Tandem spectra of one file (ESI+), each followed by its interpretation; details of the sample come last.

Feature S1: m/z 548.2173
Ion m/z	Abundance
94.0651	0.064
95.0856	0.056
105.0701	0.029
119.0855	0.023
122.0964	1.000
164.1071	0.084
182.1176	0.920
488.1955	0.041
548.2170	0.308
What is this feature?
Tentative formulas, best first: C24H40NO9P2+, score 0.52; C33H30N3O5+, score 0.26; C20H38NO16+, score 0.15. If C24H40NO9P2+: fragment formulas: 488.1955 C22H36NO7P2+, 182.1176 C10H16NO2+, 164.1071 C10H14NO+, 122.0964 C8H12N+, 95.0856 C7H11+, 94.0651 C6H8N+. Observed at 7.9 min.

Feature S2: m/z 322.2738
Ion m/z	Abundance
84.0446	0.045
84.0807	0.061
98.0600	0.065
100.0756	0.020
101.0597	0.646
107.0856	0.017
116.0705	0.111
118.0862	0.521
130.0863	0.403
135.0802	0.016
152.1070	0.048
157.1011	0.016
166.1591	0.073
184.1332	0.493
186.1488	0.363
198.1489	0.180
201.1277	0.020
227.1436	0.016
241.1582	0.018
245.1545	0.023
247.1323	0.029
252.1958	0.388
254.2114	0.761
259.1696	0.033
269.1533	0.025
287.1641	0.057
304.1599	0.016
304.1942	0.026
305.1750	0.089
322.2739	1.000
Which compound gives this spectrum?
Likely formula C20H35NO2 ([M+H]+, ion C20H36NO2+). Estimated probability 0.89. Observed at 8.1 min.
Peaks: m/z 84.0446 C4H6NO+; m/z 84.0807 C5H10N+; m/z 98.0600 C5H8NO+; m/z 101.0597 C5H9O2+; m/z 116.0705 C5H10NO2+; m/z 118.0862 C5H12NO2+; m/z 130.0863 C6H12NO2+; m/z 152.1070 C9H14NO+; m/z 166.1591 C11H20N+; m/z 184.1332 C10H18NO2+; m/z 186.1488 C10H20NO2+; m/z 198.1489 C11H20NO2+; m/z 252.1958 C15H26NO2+; m/z 254.2114 C15H28NO2+; m/z 322.2739 precursor

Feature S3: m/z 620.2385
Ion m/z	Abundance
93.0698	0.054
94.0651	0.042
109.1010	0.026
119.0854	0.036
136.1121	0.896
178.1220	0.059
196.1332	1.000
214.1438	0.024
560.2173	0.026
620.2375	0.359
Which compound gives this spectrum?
Tentative formulas, best first: C23H42NO18+, score 0.57; C36H34N3O7+, score 0.13. If C23H42NO18+: peaks explained: 196.1332 C11H18NO2+, 178.1220 C11H16NO+, 136.1121 C9H14N+, 94.0651 C6H8N+, 93.0698 C7H9+. Observed at 8.2 min.

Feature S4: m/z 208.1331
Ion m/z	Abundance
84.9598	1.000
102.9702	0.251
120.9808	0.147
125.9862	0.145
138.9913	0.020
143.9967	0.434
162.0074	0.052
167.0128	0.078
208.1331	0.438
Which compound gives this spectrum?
Ion formula probably C12H18NO2+. Much of the strong signal is not assigned to this ion. Observed at 8.2 min.

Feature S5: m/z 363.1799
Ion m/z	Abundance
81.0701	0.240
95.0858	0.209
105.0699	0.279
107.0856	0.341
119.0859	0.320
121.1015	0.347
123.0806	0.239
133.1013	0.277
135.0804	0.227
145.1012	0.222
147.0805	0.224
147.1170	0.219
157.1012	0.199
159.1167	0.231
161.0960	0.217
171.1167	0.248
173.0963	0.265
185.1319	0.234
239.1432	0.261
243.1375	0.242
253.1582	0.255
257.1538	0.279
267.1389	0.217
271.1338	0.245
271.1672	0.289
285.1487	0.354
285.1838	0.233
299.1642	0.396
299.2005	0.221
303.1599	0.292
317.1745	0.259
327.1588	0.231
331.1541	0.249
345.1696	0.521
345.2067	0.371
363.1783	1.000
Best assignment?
Likely formula C20H26O6 ([M+H]+, ion C20H27O6+). Estimated probability 0.71. Observed at 8.1 min.
Peaks: m/z 81.0701 C6H9+; m/z 95.0858 C7H11+; m/z 105.0699 C8H9+; m/z 107.0856 C8H11+; m/z 119.0859 C9H11+; m/z 121.1015 C9H13+; m/z 123.0806 C8H11O+; m/z 133.1013 C10H13+; m/z 135.0804 C9H11O+; m/z 145.1012 C11H13+; m/z 147.0805 C10H11O+; m/z 147.1170 C11H15+; m/z 157.1012 C12H13+; m/z 159.1167 C12H15+; m/z 161.0960 C11H13O+; m/z 171.1167 C13H15+; m/z 173.0963 C12H13O+; m/z 185.1319 C14H17+; m/z 239.1432 C17H19O+; m/z 243.1375 C16H19O2+; m/z 253.1582 C18H21O+; m/z 257.1538 C17H21O2+; m/z 267.1389 C18H19O2+; m/z 271.1338 C17H19O3+; m/z 285.1487 C18H21O3+; m/z 299.1642 C19H23O3+; m/z 303.1599 C18H23O4+; m/z 317.1745 C19H25O4+; m/z 327.1588 C20H23O4+; m/z 331.1541 C19H23O5+; m/z 345.1696 C20H25O5+; m/z 363.1783 precursor

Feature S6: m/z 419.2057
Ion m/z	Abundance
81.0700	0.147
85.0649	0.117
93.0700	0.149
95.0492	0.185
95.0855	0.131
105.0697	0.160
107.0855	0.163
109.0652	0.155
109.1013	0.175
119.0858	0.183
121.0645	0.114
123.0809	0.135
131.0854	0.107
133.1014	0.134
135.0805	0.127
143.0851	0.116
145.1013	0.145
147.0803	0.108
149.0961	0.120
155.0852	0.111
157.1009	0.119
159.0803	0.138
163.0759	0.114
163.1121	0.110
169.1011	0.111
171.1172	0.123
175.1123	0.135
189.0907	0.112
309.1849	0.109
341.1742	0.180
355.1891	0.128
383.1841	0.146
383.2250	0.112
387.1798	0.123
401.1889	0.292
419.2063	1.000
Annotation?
Ion formula probably C23H31O7+. Estimated probability 0.80. Observed at 8.0 min.
Peaks: m/z 81.0700 C6H9+; m/z 85.0649 C5H9O+; m/z 93.0700 C7H9+; m/z 95.0492 C6H7O+; m/z 95.0855 C7H11+; m/z 105.0697 C8H9+; m/z 107.0855 C8H11+; m/z 109.0652 C7H9O+; m/z 109.1013 C8H13+; m/z 119.0858 C9H11+; m/z 121.0645 C8H9O+; m/z 123.0809 C8H11O+; m/z 131.0854 C10H11+; m/z 133.1014 C10H13+; m/z 135.0805 C9H11O+; m/z 143.0851 C11H11+; m/z 145.1013 C11H13+; m/z 147.0803 C10H11O+; m/z 149.0961 C10H13O+; m/z 155.0852 C12H11+; m/z 157.1009 C12H13+; m/z 159.0803 C11H11O+; m/z 163.0759 C10H11O2+; m/z 163.1121 C11H15O+; m/z 169.1011 C13H13+; m/z 171.1172 C13H15+; m/z 175.1123 C12H15O+; m/z 189.0907 C12H13O2+; m/z 309.1849 C21H25O2+; m/z 341.1742 C21H25O4+; m/z 387.1798 C22H27O6+; m/z 419.2063 precursor

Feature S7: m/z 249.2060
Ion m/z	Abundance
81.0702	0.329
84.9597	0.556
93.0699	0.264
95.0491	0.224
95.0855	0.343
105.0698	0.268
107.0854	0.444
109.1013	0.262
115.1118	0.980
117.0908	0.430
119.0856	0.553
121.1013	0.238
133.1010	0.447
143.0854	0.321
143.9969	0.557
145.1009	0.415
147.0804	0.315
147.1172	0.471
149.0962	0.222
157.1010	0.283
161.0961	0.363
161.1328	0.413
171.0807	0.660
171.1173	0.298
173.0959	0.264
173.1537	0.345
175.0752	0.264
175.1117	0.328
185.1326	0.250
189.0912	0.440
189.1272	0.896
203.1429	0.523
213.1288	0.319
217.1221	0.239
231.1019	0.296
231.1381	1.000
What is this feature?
Ion formula probably C13H29O4+. This scan alone may not settle the call. Much of the strong signal is not assigned to this ion. Observed at 8.1 min.

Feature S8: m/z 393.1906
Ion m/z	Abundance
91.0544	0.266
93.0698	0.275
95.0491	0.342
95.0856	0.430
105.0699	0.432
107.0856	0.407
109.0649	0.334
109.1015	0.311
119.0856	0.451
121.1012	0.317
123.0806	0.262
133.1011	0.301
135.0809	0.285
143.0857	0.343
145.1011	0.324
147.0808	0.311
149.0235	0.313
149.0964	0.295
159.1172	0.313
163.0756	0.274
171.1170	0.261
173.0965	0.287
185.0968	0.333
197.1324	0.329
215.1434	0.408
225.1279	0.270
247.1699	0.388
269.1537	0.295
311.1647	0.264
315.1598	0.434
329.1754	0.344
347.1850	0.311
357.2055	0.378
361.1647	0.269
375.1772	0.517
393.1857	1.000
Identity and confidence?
Likely formula C21H28O7 ([M+H]+, ion C21H29O7+). Estimated probability 0.83. Observed at 8.0 min.
Candidates for C21H28O7 [M+H]+, with the chance of each: Picrasin G, COC1=C(C)C2(O)CC(=O)OC3CC4C(C)CC(O)C(=O)C4(C)C(C1=O)C32C, p=4%; Nothospondin, COC1=C(C)C2CC(=O)OC3CC4C(C)C(O)C(O)C(=O)C4(C)C(C1=O)C32C, p=4%; COC1OCC23C(CCC(C)(C)C12)OC(=O)C12CC(CC(O)C13)C1(CO1)C2=O, p=3%; COC1=C(C)C2CC(=O)OC3C(O)C4C(C)CC(O)C(=O)C4(C)C(C1=O)C23C, p=3%; something else, p=86%
Peaks: m/z 91.0544 C7H7+; m/z 93.0698 C7H9+; m/z 95.0491 C6H7O+; m/z 95.0856 C7H11+; m/z 105.0699 C8H9+; m/z 107.0856 C8H11+; m/z 109.0649 C7H9O+; m/z 109.1015 C8H13+; m/z 119.0856 C9H11+; m/z 121.1012 C9H13+; m/z 123.0806 C8H11O+; m/z 133.1011 C10H13+; m/z 135.0809 C9H11O+; m/z 143.0857 C11H11+; m/z 145.1011 C11H13+; m/z 147.0808 C10H11O+; m/z 149.0235 C8H5O3+; m/z 149.0964 C10H13O+; m/z 159.1172 C12H15+; m/z 163.0756 C10H11O2+; m/z 171.1170 C13H15+; m/z 173.0965 C12H13O+; m/z 185.0968 C13H13O+; m/z 197.1324 C15H17+; m/z 215.1434 C15H19O+; m/z 225.1279 C16H17O+; m/z 247.1699 C16H23O2+; m/z 269.1537 C18H21O2+; m/z 311.1647 C20H23O3+; m/z 315.1598 C19H23O4+; m/z 329.1754 C20H25O4+; m/z 347.1850 C20H27O5+; m/z 361.1647 C20H25O6+

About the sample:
Source given for the study: environmental samples
Mass spectrometer: Q Exactive
This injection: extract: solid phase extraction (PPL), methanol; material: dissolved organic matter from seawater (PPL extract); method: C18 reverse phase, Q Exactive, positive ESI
Project: Lab ETNP 2017 and 2018
